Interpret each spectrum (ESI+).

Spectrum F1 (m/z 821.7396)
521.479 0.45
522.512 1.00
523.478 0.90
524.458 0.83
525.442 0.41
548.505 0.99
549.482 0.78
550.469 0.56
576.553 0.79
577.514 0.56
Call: Best ion formula, uncertain: C51H98NO6+. What was isolated is the M+1 isotope of that ion. RT = 27.0 min

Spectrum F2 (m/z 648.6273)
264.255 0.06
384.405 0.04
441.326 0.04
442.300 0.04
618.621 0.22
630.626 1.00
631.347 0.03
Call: Best ion formula, uncertain: C42H82NO3+. RT = 24.8 min

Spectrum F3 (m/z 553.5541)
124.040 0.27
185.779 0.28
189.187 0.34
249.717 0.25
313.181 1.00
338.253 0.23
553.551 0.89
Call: Best ion formula, uncertain: C36H73O3+. Another ion of the same compound would help confirm this. RT = 25.8 min

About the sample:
Organism or sample type: Homo sapiens
Study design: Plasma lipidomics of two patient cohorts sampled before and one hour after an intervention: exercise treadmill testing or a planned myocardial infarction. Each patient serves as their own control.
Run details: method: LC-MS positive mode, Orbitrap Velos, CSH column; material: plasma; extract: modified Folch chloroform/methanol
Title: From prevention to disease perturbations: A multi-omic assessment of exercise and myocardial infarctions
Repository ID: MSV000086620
